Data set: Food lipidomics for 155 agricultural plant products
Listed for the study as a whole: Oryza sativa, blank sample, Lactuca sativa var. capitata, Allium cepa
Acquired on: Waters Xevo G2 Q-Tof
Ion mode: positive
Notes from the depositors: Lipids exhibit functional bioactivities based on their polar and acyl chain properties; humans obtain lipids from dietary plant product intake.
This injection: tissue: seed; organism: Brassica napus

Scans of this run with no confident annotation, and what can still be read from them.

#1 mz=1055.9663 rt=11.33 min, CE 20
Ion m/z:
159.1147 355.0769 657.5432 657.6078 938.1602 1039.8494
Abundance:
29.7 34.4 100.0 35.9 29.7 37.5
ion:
- - [C42H73O5+] [C43H79NO3+•] - -
Best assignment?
Best ion formula, uncertain: C67H127N2O6+. This ion alone may not settle the call.

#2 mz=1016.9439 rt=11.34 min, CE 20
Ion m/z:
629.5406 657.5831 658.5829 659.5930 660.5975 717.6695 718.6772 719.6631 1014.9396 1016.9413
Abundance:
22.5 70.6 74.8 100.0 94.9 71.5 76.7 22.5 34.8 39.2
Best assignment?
Ion formula C65H124NO6+; adduct and structure open. What was isolated is the M+2 isotope of that ion.

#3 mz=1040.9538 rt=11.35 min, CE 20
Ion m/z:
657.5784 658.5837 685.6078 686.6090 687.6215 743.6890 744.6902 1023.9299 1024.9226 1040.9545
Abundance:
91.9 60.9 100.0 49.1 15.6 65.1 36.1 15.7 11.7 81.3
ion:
[C43H77O4+] - - - - [C49H91O4+] [C48H90NO4+] [C67H123O6+ loss of NH3] [C66H122NO6+ loss of CH4] [C67H126NO6+ precursor]
Annotation?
Ion formula C67H126NO6+; adduct and structure open. Class: Glycerolipids.

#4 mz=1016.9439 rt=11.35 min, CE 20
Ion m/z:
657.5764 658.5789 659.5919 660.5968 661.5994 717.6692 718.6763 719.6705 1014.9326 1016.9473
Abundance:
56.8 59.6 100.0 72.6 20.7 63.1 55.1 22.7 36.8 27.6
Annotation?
Ion formula C65H124NO6+; adduct and structure open. What was isolated is the M+2 isotope of that ion.

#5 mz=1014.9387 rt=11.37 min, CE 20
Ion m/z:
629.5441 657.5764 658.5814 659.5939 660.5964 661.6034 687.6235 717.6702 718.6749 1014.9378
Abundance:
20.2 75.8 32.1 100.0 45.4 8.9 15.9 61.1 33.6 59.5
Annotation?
Ion formula C65H124NO6+; adduct and structure open.

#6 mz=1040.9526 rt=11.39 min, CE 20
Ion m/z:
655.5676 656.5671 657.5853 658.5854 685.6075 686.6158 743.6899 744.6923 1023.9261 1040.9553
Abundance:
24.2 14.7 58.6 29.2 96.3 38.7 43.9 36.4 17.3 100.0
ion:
[C43H75O4+] - [C43H77O4+] [C43H78O4+•] - - [C49H91O4+] - [C67H123O6+ loss of NH3] [C67H126NO6+ precursor]
What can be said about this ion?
Ion formula C67H126NO6+; adduct and structure open. Class: Glycerolipids. This scan alone may not settle the call.

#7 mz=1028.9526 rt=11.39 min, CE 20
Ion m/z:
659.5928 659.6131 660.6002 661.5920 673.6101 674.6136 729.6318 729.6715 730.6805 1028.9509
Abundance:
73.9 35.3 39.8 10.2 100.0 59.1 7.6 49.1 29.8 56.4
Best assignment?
Ion formula C66H126NO6+; adduct and structure open. This scan alone may not settle the call.

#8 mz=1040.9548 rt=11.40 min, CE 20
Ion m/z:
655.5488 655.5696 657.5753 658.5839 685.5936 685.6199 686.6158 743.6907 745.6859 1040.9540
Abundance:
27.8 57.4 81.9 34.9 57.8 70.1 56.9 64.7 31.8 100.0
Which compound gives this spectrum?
Ion formula C67H126NO6+; adduct and structure open. This scan alone may not settle the call.

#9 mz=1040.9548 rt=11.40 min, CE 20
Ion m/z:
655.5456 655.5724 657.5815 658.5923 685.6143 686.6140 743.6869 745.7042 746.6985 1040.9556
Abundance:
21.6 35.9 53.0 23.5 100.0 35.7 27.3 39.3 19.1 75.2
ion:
- - [C43H77O4+] [C43H78O4+•] [C45H81O4+] - [C49H91O4+] [C49H93O4+] [C48H92NO4+] [C67H126NO6+ precursor]
Identity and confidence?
Ion formula C67H126NO6+; adduct and structure open. Class: Glycerolipids. This scan alone may not settle the call.

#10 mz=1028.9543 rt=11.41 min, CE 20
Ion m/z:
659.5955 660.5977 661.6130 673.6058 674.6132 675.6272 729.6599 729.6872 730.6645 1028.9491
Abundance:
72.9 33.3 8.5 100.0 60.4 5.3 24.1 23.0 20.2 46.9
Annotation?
Ion formula C66H126NO6+; adduct and structure open.

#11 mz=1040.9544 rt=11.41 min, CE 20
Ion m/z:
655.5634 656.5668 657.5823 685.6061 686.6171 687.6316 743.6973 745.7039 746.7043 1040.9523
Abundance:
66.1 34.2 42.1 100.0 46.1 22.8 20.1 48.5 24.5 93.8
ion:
[C43H75O4+] - [C43H77O4+] - [C45H82O4+•] [C45H83O4+] - [C49H93O4+] [C48H92NO4+] [C67H126NO6+ precursor]
What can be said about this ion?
Ion formula C67H126NO6+; adduct and structure open. Class: Glycerolipids.

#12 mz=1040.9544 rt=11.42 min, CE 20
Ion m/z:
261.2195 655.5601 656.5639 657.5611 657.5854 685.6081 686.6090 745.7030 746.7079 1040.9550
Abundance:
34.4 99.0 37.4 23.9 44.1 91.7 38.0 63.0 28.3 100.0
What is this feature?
Best ion formula, uncertain: C67H126NO6+. This scan alone may not settle the call.

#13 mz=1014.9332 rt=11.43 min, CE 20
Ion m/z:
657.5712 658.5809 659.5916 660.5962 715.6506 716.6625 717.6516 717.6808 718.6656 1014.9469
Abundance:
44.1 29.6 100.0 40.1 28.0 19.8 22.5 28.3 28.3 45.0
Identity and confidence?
Best ion formula, uncertain: C65H124NO6+. This scan alone may not settle the call.

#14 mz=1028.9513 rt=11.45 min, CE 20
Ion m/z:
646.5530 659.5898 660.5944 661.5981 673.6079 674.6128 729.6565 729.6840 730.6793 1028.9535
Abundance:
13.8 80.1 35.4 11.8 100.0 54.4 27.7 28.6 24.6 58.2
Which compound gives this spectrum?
Ion formula C66H126NO6+; adduct and structure open. This scan alone may not settle the call.

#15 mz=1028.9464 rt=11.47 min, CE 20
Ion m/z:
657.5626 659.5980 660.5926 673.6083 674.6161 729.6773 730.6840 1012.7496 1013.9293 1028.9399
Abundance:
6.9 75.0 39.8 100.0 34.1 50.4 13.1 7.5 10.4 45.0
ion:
- [C43H79O4+] [C42H78NO4+] - - [C48H89O4+] [C48H90O4+•] - [C65H123NO6+•] -
Identity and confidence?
Ion formula C66H126NO6+; adduct and structure open. Class: Glycerolipids.

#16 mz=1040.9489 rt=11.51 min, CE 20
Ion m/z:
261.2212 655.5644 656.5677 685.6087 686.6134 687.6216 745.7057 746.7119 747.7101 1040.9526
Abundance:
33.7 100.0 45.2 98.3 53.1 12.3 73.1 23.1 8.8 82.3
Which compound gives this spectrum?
Best ion formula, uncertain: C67H126NO6+.

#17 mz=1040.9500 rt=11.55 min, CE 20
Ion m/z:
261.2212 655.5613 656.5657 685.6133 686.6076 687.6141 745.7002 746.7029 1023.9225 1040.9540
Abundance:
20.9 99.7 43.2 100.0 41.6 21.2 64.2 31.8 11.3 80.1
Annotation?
Best ion formula, uncertain: C67H126NO6+. This scan alone may not settle the call.

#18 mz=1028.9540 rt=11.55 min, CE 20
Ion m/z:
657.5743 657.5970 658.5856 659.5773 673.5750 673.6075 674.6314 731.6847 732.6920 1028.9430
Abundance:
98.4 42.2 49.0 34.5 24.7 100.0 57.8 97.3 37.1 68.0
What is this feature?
Ion formula C66H126NO6+; adduct and structure open. This scan alone may not settle the call.

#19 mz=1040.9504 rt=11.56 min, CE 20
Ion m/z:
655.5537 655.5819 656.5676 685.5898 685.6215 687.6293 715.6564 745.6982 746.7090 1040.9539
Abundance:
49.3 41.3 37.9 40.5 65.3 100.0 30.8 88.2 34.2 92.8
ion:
[C42H73NO4+•] - - - - [C45H83O4+] [C47H87O4+] [C48H91NO4+•] - [C67H126NO6+ precursor]
Identity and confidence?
Best ion formula, uncertain: C67H126NO6+. Class: Glycerolipids.

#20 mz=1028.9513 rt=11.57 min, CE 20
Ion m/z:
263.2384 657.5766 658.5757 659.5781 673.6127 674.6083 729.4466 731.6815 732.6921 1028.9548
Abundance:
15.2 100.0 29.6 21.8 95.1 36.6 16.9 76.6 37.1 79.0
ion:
[C18H31O+] - [C42H76NO4+] - [C44H81O4+] [C43H80NO4+] - [C47H89NO4+•] - [C66H126NO6+ precursor]
Identity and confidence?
Ion formula C66H126NO6+; adduct and structure open. Class: Glycerolipids.

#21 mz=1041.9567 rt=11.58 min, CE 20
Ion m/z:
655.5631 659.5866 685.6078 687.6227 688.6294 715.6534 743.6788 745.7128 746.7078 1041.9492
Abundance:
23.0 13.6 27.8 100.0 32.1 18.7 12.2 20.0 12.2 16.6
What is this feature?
Ion formula C67H126NO6+; adduct and structure open. What was isolated is the M+1 isotope of that ion.

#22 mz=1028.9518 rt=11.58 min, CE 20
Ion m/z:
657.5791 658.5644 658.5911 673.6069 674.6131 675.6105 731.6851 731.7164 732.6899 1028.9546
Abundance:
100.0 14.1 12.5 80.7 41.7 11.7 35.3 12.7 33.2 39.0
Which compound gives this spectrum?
Best ion formula, uncertain: C66H126NO6+. This scan alone may not settle the call.

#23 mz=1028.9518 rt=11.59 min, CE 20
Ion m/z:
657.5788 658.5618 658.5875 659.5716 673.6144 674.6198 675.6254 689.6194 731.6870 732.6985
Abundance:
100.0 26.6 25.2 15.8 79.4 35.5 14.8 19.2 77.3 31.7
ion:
[C43H77O4+] - [C43H78O4+•] - [C44H81O4+] - - - [C48H91O4+] -
Best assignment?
Best ion formula, uncertain: C66H126NO6+.

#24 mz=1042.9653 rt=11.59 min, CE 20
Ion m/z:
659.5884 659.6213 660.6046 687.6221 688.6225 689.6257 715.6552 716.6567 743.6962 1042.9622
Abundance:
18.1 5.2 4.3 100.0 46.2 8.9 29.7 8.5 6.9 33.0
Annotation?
Ion formula C67H126NO6+; adduct and structure open. What was isolated is the M+2 isotope of that ion.

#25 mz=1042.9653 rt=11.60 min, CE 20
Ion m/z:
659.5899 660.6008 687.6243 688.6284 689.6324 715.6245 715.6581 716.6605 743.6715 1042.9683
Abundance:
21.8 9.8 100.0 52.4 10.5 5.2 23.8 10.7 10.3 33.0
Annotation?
Best ion formula, uncertain: C67H126NO6+. What was isolated is the M+2 isotope of that ion.

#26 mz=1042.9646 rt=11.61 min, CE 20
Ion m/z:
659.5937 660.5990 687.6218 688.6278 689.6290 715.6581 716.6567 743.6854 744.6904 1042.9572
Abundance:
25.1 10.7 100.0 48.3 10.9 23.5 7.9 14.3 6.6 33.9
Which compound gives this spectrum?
Ion formula C67H128NO6+; adduct and structure open.

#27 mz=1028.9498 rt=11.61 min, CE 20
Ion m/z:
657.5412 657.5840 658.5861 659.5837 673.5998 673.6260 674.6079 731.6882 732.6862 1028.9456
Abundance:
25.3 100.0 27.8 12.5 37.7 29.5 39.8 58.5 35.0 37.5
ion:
- [C43H77O4+] - [C42H77NO4+•] [C43H79NO4+•] - [C43H80NO4+] [C48H91O4+] [C47H90NO4+] -
Which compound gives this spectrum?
Best ion formula, uncertain: C66H126NO6+. Class: Glycerolipids.

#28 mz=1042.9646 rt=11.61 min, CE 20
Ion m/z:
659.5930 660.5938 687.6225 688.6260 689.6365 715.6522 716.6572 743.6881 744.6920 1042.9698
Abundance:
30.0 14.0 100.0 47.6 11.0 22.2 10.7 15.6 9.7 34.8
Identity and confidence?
Best ion formula, uncertain: C67H126NO6+. What was isolated is the M+2 isotope of that ion.

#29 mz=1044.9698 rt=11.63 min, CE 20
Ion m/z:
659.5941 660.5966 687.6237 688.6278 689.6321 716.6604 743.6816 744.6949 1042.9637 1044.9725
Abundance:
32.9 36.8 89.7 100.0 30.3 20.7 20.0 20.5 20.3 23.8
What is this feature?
Best ion formula, uncertain: C67H128NO6+. What was isolated is the M+2 isotope of that ion.

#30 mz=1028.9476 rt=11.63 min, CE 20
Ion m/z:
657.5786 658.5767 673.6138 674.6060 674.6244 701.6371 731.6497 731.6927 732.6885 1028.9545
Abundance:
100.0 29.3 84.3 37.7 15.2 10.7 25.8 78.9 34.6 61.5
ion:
[C43H77O4+] [C42H76NO4+] [C44H81O4+] [C43H80NO4+] [C44H82O4+•] - - [C48H91O4+] [C47H90NO4+] [C66H126NO6+ precursor]
Which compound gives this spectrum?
Ion formula C66H126NO6+; adduct and structure open. Class: Glycerolipids. This scan alone may not settle the call.

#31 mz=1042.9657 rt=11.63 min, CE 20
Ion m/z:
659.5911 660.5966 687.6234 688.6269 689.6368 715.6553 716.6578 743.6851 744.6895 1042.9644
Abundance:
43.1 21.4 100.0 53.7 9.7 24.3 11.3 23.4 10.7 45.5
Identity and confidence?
Best ion formula, uncertain: C67H126NO6+. What was isolated is the M+2 isotope of that ion.

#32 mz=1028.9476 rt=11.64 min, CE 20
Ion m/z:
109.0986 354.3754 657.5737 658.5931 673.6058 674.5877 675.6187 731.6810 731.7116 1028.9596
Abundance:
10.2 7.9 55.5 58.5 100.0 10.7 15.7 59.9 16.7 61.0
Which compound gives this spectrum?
Ion formula C66H126NO6+; adduct and structure open. This scan alone may not settle the call.

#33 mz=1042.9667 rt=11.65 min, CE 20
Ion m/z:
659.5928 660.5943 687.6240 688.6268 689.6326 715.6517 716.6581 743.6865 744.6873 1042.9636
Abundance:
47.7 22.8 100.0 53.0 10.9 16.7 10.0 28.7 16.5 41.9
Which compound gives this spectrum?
Ion formula C67H128NO6+; adduct and structure open.

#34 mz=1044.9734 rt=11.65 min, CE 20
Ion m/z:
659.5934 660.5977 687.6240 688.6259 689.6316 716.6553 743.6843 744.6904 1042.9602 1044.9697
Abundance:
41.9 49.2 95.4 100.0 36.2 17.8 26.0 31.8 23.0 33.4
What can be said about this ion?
Ion formula C67H128NO6+; adduct and structure open. Class: Glycerolipids. What was isolated is the M+2 isotope of that ion.
